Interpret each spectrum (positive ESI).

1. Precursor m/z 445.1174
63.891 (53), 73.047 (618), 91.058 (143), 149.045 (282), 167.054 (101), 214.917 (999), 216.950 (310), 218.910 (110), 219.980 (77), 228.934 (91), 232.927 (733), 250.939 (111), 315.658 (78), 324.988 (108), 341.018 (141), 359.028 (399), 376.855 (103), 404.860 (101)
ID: Reads as siloxane background ion. Estimated probability 0.95. Observed at 64 s.

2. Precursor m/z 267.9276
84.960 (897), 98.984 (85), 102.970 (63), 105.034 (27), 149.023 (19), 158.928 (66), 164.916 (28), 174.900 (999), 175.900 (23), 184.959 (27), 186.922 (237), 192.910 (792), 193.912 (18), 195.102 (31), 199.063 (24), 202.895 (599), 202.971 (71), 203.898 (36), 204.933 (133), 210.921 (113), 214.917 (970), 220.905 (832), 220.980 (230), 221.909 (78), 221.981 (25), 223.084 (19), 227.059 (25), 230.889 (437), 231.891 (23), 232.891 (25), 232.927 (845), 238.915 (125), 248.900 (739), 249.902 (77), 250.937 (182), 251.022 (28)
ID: Reads as inorganic or metal-containing ion. Estimated probability 0.80. Observed at 67 s.

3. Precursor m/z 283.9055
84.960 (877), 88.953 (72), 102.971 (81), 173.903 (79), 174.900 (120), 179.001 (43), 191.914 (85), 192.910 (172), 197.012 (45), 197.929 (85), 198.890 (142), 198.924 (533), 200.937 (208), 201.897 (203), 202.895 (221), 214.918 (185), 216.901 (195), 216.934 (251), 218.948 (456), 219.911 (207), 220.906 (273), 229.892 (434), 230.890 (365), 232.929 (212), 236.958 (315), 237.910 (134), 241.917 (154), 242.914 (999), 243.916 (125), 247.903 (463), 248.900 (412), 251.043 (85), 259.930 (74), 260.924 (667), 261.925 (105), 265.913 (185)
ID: Reads as inorganic or metal-containing ion. Estimated probability 0.80. Observed at 68 s.

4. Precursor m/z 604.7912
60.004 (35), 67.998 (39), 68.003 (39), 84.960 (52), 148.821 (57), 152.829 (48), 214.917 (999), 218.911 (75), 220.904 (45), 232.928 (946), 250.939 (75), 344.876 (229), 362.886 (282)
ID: Reads as inorganic or metal-containing ion. Estimated probability 0.80. Observed at 70 s.

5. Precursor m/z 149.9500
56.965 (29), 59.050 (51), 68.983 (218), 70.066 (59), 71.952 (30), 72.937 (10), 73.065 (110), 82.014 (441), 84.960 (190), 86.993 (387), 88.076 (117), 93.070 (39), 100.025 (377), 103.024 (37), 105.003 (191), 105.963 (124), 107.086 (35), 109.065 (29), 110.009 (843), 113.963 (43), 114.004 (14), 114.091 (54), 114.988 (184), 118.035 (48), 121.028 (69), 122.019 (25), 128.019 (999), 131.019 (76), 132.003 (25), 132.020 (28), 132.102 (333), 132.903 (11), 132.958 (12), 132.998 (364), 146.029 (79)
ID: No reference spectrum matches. No formula scored well. Observed at 73 s.

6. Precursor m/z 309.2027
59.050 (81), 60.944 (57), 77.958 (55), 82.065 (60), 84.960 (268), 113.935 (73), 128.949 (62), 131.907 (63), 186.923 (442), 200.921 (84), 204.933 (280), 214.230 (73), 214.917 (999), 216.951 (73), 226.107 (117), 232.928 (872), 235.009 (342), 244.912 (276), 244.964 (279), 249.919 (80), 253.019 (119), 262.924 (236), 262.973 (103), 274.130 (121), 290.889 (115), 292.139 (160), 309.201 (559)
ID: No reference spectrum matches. No formula scored well. Fragments with one fitting formula: 82.065 C5H8N+, 59.050 C3H7O+. Observed at 77 s.

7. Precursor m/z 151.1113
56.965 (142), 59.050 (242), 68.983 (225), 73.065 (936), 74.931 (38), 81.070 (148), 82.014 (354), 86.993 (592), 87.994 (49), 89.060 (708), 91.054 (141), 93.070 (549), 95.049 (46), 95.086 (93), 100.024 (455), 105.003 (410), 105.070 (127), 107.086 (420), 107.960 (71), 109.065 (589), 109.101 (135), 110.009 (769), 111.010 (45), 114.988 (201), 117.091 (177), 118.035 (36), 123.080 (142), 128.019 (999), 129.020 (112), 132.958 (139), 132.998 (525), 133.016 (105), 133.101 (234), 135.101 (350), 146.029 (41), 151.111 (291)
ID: Ion formula C10H15O+; adduct and structure open. A better scan would help confirm this. Some main peaks are unassigned, so the spectrum may be mixed. Observed at 83 s.

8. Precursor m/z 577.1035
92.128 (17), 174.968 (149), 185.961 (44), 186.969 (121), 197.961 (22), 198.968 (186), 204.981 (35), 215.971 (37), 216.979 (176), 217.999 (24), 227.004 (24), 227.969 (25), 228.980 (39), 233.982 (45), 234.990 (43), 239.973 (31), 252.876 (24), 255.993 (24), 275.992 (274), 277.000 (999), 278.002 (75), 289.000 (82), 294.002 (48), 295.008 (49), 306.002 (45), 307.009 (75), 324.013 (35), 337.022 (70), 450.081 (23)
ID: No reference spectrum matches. No formula scored well. Observed at 92 s.

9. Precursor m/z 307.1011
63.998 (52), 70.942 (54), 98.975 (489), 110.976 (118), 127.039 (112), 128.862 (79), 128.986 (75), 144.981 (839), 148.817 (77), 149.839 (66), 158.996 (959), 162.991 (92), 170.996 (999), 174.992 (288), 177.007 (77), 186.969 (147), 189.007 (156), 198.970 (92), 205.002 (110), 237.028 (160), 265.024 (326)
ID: Reads as metal adduct ion. Estimated probability 0.51. Observed at 103 s.

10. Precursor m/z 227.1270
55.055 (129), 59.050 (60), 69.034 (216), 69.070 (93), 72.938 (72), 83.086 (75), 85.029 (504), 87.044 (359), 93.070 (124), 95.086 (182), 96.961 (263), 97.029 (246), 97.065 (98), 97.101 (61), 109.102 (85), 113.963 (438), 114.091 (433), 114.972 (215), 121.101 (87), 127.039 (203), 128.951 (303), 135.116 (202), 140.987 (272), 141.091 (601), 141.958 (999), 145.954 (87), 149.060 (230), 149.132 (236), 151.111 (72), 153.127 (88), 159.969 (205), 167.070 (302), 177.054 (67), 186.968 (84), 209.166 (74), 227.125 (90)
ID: C12H19O4+; most likely C12H18O4 as [M+H]+. No structure assigned. Estimated probability 0.77. Observed at 105 s.

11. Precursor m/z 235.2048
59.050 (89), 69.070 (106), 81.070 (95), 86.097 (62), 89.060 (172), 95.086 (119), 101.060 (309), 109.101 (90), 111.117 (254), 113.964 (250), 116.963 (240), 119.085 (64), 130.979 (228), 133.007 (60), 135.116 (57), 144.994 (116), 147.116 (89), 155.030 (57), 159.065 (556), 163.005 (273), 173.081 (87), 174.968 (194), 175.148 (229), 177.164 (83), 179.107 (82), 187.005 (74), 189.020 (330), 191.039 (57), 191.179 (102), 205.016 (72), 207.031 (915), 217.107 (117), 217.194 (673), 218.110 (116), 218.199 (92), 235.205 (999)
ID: Best ion formula, uncertain: C16H27O+. Some main peaks are unassigned, so the spectrum may be mixed. Observed at 109 s.

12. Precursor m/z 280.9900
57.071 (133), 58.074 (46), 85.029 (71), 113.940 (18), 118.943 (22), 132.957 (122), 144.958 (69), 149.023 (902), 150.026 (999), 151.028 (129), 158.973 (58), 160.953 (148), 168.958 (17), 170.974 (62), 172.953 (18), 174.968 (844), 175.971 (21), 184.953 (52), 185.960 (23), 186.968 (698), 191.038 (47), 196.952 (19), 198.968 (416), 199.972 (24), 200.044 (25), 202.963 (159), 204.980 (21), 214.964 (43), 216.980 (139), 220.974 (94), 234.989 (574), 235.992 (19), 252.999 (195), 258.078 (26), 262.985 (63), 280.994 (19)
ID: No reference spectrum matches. No formula scored well. Fragments with one fitting formula: 57.071 C4H9+. Observed at 111 s.

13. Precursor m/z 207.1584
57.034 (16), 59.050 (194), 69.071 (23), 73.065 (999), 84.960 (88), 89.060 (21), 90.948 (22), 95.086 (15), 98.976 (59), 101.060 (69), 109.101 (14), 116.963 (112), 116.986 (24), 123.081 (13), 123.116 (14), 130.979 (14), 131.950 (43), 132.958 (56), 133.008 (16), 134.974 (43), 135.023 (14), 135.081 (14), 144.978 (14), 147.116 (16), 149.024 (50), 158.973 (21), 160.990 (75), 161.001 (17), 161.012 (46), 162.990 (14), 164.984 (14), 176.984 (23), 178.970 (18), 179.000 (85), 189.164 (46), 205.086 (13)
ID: C10H23O4+; most likely C10H22O4 as [M+H]+. No structure assigned. Class: Organooxygen compounds. A better scan would help confirm this. Estimated probability 0.91. Observed at 121 s.
Chance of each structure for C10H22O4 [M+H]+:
COCC(C)OCC(C)OCC(C)O 31%
2-[2-(2-methoxypropoxy)propoxy]propan-1-ol, COC(C)COC(C)COC(C)CO 4%
1-[2-(2-methoxypropoxy)propoxy]propan-2-ol, COC(C)COC(C)COCC(C)O 3%
none of these 62%

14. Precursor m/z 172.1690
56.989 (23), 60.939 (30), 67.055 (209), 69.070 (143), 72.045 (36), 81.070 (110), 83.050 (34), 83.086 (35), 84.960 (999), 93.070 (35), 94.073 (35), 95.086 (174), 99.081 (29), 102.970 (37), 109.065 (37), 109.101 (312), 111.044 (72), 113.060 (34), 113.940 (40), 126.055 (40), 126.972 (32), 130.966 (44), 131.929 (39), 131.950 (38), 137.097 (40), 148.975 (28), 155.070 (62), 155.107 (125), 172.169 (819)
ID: Best ion formula, uncertain: C10H22NO+. Observed at 123 s.

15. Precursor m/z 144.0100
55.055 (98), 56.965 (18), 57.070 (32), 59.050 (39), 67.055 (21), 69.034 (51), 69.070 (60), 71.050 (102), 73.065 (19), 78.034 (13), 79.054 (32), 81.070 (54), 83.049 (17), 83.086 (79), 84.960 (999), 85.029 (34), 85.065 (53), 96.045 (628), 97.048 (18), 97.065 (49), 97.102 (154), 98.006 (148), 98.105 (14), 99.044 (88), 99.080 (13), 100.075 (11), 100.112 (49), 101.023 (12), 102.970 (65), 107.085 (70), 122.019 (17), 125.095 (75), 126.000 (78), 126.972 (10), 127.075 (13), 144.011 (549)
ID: Fragment formulas: 126.000 C5H4NOS+, 98.006 C4H4NS+, 96.045 C5H6NO+. C5H6NO2S+; most likely C5H5NO2S as [M+H]+. No structure assigned. Observed at 128 s.

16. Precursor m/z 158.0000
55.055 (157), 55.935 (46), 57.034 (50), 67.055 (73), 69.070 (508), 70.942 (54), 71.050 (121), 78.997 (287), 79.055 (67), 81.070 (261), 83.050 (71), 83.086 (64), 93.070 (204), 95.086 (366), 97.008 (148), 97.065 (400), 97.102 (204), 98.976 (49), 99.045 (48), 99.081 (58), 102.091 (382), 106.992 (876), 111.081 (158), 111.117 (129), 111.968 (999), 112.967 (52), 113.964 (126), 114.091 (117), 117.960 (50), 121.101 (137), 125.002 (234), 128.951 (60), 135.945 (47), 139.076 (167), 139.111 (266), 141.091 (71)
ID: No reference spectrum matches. No formula scored well. Fragments with one fitting formula: 57.034 C3H5O+. Observed at 133 s.

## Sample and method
The study covers: Bacteria, Fungi
Mass spectrometer: Q Exactive Plus
Preparation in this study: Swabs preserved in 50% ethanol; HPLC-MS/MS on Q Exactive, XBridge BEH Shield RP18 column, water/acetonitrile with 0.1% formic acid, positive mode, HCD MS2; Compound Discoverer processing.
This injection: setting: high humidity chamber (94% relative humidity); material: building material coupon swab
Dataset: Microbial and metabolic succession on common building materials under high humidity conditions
